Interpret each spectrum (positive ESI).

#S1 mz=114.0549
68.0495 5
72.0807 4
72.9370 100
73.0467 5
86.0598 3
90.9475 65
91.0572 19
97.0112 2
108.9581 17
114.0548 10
Ion formula C5H8NO2+; adduct and structure open. This scan alone may not settle the call. Much of the strong signal is not assigned to this ion. Eluted at 3.3 min.

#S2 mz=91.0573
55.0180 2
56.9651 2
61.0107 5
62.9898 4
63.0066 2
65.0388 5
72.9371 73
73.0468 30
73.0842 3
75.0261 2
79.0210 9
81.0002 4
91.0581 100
Losses from the precursor: H2O to 73.0468. No confident formula. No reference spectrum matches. Eluted at 3.3 min.

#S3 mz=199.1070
62.0705 3
65.9129 4
74.0963 98 C4H12N+
84.0808 3
87.0439 6 C4H7O2+
95.0604 9 C5H7N2+
100.0755 28 C5H10NO+ loss of C4H5NO2
113.0709 6 C5H9N2O+ loss of C4H6O2
153.1021 6 C8H13N2O+ loss of CH2O2
156.0653 4 C7H10NO3+ loss of C2H5N
156.9960 5
181.0968 64 C9H13N2O2+ loss of H2O
199.1075 100 C9H15N2O3+ (precursor)
Ion formula C9H15N2O3+; adduct and structure open. This scan alone may not settle the call. Estimated probability 0.93. Eluted at 3.3 min.

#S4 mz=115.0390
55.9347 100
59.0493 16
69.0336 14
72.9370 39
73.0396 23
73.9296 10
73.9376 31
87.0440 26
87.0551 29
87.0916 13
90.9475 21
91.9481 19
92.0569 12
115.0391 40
Ion formula C5H7O3+; adduct and structure open. This scan alone may not settle the call. Much of the strong signal is not assigned to this ion. Eluted at 3.3 min.

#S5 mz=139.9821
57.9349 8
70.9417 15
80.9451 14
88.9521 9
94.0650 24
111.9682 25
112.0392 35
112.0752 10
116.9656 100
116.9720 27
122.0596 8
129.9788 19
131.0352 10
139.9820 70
Likely inorganic or metal-containing ion. Estimated probability 0.80. Eluted at 3.3 min.

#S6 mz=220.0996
56.0498 6 C3H6N+
61.0108 3 C2H5S+
73.0105 3 C3H5S+
75.0259 2 C3H7S+
100.0392 2 C4H6NO2+
101.0596 4 C5H9O2+
104.0526 5 C4H10NS+
128.0341 5 C5H6NO3+ loss of C4H12S
136.0756 3 C8H10NO+ loss of CH8O2S
146.0446 10
174.0582 2 C7H12NO2S+ loss of C2H6O
202.0890 7 C9H16NO2S+ loss of H2O
202.1059 2
220.0989 100 C9H18NO3S+ (precursor)
Best ion formula, uncertain: C9H18NO3S+. Estimated probability 0.65. Eluted at 3.4 min.
Structure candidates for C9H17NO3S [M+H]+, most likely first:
- CC12CSCCN1CC(O)C(O)C2O: 0.12
- Met-C4:0, CCCC(=O)NC(CCSC)C(=O)O: 0.05
- none of these: 0.83

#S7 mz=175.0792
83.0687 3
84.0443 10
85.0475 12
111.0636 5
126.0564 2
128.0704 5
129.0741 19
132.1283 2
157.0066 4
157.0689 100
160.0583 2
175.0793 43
Ion formula C7H12NO4+; adduct and structure open. What was isolated is the M+1 isotope of that ion. Eluted at 3.4 min.

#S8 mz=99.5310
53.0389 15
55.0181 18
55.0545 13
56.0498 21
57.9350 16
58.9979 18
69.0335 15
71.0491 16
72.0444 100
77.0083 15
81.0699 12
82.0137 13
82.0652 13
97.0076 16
No confident formula. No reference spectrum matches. Eluted at 3.4 min.

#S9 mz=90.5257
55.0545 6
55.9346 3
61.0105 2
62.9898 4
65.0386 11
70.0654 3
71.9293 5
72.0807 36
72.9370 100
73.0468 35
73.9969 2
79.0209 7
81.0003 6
No confident formula. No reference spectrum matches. Eluted at 3.4 min.

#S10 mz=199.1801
74.0963 100 C4H12N+
84.9596 5
87.0440 4
100.0754 33 C5H10NO+ loss of C6H13N
109.0766 4
125.0707 16
125.0792 4
153.0545 8
153.1021 6
156.9971 9
169.0495 4
171.0765 32
181.0967 39
199.1804 70 C11H23N2O+ (precursor)
Best ion formula, uncertain: C11H23N2O+. Estimated probability 0.67. Eluted at 3.4 min.
Structure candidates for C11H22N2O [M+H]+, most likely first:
- 3-cyclohexyl-1,1-diethylurea, CCN(CC)C(=O)NC1CCCCC1: 0.35
- none of these: 0.65

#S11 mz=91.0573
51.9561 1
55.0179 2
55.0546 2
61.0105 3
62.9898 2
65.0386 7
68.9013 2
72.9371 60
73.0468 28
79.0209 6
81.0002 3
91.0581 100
Losses from the precursor: H2O to 73.0468. No confident formula. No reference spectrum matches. Eluted at 3.4 min.

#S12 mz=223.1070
55.0544 6 C4H7+
59.0493 2
83.0490 2
91.0570 3
101.0597 17 C5H9O2+
123.0550 100 C6H7N2O+
124.0392 13 C6H6NO2+ loss of C5H9NO
156.0011 5
183.8318 2
198.0484 7
207.0306 17
209.0085 2
223.1073 34 C11H15N2O3+ (precursor)
Tentatively 5-(3-carbamoylpyridin-1-ium-1-yl)pentanoic acid, NC(=O)c1ccc[n+](CCCCC(=O)O)c1 or a related isomer (C11H15N2O3, [M]+). Estimated probability 0.52. Eluted at 3.4 min.
Structure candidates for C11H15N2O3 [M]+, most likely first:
- 5-(3-carbamoylpyridin-1-ium-1-yl)pentanoic acid, NC(=O)c1ccc[n+](CCCCC(=O)O)c1: 0.34
- 5-(4-carbamoylpyridin-1-ium-1-yl)pentanoic acid, NC(=O)c1cc[n+](CCCCC(=O)O)cc1: 0.09
- none of these: 0.57

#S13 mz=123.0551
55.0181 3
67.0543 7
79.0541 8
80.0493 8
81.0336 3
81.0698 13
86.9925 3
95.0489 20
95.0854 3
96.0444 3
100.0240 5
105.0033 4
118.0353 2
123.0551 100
Ion formula C6H7N2O+; adduct and structure open. May be an in-source fragment. Eluted at 3.4 min.

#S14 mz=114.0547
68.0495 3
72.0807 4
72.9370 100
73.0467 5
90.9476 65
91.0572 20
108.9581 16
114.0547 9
Ion formula C5H8NO2+; adduct and structure open. This scan alone may not settle the call. Much of the strong signal is not assigned to this ion. Eluted at 3.4 min.

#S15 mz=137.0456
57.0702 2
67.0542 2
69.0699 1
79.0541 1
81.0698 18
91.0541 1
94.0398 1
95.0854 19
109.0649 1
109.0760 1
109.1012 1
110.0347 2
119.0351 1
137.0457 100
C5H5N4O+; most likely C5H4N4O as [M+H]+. No structure assigned. Eluted at 3.4 min.

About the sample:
Species: Homo sapiens
Method: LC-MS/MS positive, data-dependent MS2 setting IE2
Material: stool
Treatment: vegan diet
Extract: wet
Project: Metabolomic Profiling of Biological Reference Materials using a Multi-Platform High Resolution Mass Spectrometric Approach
